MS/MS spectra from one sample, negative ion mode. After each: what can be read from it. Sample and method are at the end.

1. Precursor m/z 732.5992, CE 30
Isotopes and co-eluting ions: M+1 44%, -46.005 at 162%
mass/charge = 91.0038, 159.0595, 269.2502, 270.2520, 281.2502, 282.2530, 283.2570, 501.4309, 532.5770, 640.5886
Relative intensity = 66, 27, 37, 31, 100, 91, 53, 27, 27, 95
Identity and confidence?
Composition C41H82NO9-; not identified further. This ion alone may not settle the call. RT = 16.7 min

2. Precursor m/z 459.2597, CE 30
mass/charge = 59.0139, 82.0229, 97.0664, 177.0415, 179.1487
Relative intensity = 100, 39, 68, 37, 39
ann = C2H3O2-, -, C6H9O-, -, -
Which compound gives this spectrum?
Ion formula probably C23H39O9-. This scan alone may not settle the call. Confidence 0.78. The spectrum may be mixed. RT = 16.7 min

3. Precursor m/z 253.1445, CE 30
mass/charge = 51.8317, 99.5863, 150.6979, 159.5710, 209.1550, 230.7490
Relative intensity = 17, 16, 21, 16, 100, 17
ann = -, -, -, -, C13H21O2- (loss of CO2), -
Best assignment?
C14H21O4-; most likely C14H22O4 as [M-H]-. No structure assigned. This scan alone may not settle the call. Confidence 0.74. The spectrum may be mixed. RT = 16.7 min.
Possible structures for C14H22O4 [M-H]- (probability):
- C=C1C(=O)OC(CCCCCCCC)C1C(=O)O (0.25)
- something else (0.75)

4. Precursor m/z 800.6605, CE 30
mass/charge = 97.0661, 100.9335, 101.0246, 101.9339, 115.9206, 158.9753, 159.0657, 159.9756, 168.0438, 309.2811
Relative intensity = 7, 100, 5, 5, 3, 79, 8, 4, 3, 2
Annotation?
No confident formula. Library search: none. The spectrum may be mixed. RT = 16.7 min

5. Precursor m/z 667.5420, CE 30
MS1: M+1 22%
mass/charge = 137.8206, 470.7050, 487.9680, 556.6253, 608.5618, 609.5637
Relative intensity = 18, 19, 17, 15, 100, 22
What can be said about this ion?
Likely inorganic or metal-containing ion. Confidence 0.65. RT = 16.7 min

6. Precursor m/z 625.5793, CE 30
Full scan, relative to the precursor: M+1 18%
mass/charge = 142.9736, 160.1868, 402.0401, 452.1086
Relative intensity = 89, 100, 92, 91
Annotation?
Ion formula probably C38H75N2O4-. The selected precursor is its M+2 isotope peak. RT = 16.7 min

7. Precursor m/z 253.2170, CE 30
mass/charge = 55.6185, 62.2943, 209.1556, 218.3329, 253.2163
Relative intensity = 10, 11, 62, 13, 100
ann = -, -, C13H21O2- (loss of C3H8), -, C16H29O2- (precursor)
Best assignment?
C16H29O2-; most likely C16H30O2 as [M-H]-. No structure assigned. This scan alone may not settle the call. Confidence 0.77. The spectrum may be mixed. RT = 16.7 min

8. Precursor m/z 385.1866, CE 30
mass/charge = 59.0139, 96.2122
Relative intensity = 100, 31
ann = C2H3O2-, -
Which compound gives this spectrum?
Ion formula probably C19H29O8-. This scan alone may not settle the call. Confidence 0.83. The spectrum may be mixed. RT = 16.7 min

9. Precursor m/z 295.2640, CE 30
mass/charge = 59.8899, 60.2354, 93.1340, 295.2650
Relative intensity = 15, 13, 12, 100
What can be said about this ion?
Composition C19H35O2-; not identified further. May be an in-source fragment. The spectrum may be mixed. RT = 16.7 min

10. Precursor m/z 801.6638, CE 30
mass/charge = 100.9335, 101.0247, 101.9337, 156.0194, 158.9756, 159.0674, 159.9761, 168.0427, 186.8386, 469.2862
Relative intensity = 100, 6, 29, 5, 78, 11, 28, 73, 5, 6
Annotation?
No confident formula. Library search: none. The spectrum may be mixed. RT = 16.7 min

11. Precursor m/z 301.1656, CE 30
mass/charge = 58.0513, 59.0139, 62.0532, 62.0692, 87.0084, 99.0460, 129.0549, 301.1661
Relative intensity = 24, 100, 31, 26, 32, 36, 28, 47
ann = -, C2H3O2-, -, -, C3H3O3-, C5H7O2-, C6H9O3- (loss of C9H16O3), C15H25O6- (precursor)
Which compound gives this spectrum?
Ion formula probably C15H25O6-. This scan alone may not settle the call. Confidence 0.90. The spectrum may be mixed. RT = 16.8 min

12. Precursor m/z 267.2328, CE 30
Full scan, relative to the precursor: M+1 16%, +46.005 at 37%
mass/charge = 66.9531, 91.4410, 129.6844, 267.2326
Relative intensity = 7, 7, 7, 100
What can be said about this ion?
Composition C17H31O2-; not identified further. This scan alone may not settle the call. RT = 16.8 min

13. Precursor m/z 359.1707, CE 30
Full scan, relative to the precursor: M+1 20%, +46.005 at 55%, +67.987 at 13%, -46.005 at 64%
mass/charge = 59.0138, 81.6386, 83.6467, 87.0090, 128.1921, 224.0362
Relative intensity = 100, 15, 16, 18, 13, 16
ann = C2H3O2-, -, -, C3H3O3-, -, -
Identity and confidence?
Composition C17H27O8-; not identified further. Confidence 0.92. RT = 16.8 min

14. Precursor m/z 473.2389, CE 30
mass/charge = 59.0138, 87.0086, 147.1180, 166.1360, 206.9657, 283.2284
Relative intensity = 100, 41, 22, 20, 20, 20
ann = C2H3O2-, C3H3O3-, C11H15-, -, -, C17H31O3- (loss of C6H6O7)
Annotation?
Ion formula probably C23H37O10-. This scan alone may not settle the call. Confidence 0.81. The spectrum may be mixed. RT = 16.8 min

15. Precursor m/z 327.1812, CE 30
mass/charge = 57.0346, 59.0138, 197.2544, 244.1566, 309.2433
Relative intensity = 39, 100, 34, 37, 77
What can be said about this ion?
Ion formula probably C17H27O6-. This scan alone may not settle the call. The spectrum may be mixed. RT = 16.8 min

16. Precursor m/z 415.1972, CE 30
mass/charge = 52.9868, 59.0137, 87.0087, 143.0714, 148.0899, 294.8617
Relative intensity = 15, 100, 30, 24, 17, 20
ann = -, C2H3O2-, C3H3O3-, C7H11O3-, C10H12O-•, -
What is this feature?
Ion formula probably C20H31O9-. Confidence 0.71. The spectrum may be mixed. RT = 16.8 min

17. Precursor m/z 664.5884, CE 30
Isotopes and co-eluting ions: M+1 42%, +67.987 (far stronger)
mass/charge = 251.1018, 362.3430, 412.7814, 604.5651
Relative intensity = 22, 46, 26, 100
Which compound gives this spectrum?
Ion formula probably C41H78NO5-. RT = 16.8 min

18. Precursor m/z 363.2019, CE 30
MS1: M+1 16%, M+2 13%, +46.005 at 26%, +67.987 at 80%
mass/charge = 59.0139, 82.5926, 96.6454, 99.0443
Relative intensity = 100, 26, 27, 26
ann = C2H3O2-, -, -, C5H7O2-
What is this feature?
Composition C17H31O8-; not identified further. Confidence 0.96. RT = 16.8 min

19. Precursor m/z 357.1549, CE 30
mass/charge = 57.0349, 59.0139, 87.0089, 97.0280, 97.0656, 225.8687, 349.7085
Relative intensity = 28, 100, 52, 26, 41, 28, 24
ann = C3H5O-, C2H3O2-, C3H3O3-, -, C6H9O-, -, -
What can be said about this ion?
Ion formula probably C17H25O8-. Confidence 0.62. The spectrum may be mixed. RT = 16.8 min

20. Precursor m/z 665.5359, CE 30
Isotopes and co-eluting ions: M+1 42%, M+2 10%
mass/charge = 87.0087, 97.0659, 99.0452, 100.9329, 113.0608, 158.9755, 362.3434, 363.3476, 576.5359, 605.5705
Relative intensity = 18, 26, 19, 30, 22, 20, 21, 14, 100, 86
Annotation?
Likely inorganic or metal-containing ion. This scan alone may not settle the call. Confidence 0.78. RT = 16.8 min

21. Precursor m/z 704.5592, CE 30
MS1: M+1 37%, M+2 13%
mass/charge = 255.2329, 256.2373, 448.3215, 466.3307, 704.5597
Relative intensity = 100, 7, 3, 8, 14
ann = C16H31O2-, -, -, C23H49NO6P-, C39H79NO7P- (precursor)
Which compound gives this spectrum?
C39H79NO7P-; most likely C39H80NO7P as [M-H]-. No structure assigned. Class: Glycerophospholipids. Confidence 0.98. RT = 16.8 min

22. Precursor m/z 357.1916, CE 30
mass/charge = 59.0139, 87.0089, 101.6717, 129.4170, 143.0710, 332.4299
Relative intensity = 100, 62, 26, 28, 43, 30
ann = C2H3O2-, C3H3O3-, -, -, C7H11O3-, -
Annotation?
Composition C18H29O7-; not identified further. Confidence 0.99. The spectrum may be mixed. RT = 16.8 min

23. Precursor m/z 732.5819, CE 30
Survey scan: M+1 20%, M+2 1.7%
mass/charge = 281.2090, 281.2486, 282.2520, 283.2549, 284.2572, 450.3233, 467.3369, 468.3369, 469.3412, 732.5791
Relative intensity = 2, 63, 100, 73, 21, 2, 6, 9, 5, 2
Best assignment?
Ion formula probably C41H81NO7P-. The selected precursor is its M+2 isotope peak. RT = 16.8 min

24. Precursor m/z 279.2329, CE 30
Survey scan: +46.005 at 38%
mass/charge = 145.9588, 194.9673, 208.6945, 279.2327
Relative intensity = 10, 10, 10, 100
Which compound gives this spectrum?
Ion formula probably C18H31O2-. This scan alone may not settle the call. RT = 16.8 min

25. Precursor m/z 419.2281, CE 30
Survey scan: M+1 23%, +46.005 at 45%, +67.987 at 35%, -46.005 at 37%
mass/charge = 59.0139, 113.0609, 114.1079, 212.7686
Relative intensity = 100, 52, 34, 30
ann = C2H3O2-, C6H9O2-, -, -
Best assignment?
Ion formula probably C20H35O9-. Confidence 0.72. RT = 16.8 min

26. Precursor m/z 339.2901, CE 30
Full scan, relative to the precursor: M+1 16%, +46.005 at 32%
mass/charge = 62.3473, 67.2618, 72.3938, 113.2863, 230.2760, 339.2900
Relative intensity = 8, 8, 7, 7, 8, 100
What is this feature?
Ion formula probably C21H39O3-. This scan alone may not settle the call. RT = 16.8 min

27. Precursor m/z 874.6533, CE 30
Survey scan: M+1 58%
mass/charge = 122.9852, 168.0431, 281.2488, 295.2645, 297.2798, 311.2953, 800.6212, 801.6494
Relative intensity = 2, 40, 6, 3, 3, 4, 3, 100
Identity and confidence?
Composition C48H93NO10P-; not identified further. RT = 16.8 min

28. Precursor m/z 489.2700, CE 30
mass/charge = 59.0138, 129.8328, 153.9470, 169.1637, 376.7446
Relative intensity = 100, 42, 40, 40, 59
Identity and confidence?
Ion formula probably C24H41O10-. This ion alone may not settle the call. Some main peaks are unassigned, so the spectrum may be mixed. The spectrum may be mixed. RT = 16.8 min

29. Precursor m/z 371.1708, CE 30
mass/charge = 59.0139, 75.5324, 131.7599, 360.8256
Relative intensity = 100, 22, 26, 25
ann = C2H3O2-, -, -, -
Which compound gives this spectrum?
Composition C18H27O8-; not identified further. This scan alone may not settle the call. Confidence 0.97. The spectrum may be mixed. RT = 16.8 min

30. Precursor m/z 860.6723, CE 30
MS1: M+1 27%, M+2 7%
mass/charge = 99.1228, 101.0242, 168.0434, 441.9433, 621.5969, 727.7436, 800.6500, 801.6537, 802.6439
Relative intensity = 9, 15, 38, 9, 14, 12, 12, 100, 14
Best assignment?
Ion formula probably C48H92NO11-. The selected precursor is its M+2 isotope peak. RT = 16.8 min

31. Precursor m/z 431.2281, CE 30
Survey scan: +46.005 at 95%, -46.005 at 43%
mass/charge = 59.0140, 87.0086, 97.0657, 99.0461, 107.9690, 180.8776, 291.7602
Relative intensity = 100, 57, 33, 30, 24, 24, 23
ann = C2H3O2-, C3H3O3-, C6H9O-, C5H7O2-, -, -, -
Best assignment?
Ion formula probably C21H35O9-. Confidence 0.87. RT = 16.8 min

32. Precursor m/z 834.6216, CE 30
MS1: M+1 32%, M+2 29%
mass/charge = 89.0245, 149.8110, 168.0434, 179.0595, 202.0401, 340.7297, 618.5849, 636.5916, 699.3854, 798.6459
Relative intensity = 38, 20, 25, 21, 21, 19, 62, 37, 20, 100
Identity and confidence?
Ion formula probably C45H89NO10P-. This scan alone may not settle the call. RT = 16.8 min

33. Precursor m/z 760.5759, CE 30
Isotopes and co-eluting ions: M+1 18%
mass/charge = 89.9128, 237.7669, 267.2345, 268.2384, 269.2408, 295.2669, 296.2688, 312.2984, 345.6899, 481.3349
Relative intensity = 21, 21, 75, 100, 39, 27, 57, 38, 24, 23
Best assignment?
Ion formula probably C42H81NO8P-. The selected precursor is its M+2 isotope peak. RT = 16.8 min

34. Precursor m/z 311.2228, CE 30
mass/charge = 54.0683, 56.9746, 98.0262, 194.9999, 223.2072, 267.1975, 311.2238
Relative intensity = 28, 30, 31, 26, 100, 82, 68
ann = -, -, -, -, C15H27O- (loss of C3H4O3), C16H27O3- (loss of C2H4O), C18H31O4- (precursor)
Identity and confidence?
Ion formula probably C18H31O4-. This scan alone may not settle the call. Confidence 0.88. The spectrum may be mixed. RT = 16.8 min

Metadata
Source: Caenorhabditis elegans
MS platform: Thermo Orbitrap ID-X Tribrid
Study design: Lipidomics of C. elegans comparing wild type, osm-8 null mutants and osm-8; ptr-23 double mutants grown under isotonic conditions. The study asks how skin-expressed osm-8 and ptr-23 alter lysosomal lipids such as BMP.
Sample metadata: medium: NGM plates with OP50, 51 mM NaCl; material: whole worms (day 1 adults); time: day 1 adult; genotype: osm-8(dr170) ptr-23(dr180) double mutant; method: negative mode lipidomics, C18
Dataset: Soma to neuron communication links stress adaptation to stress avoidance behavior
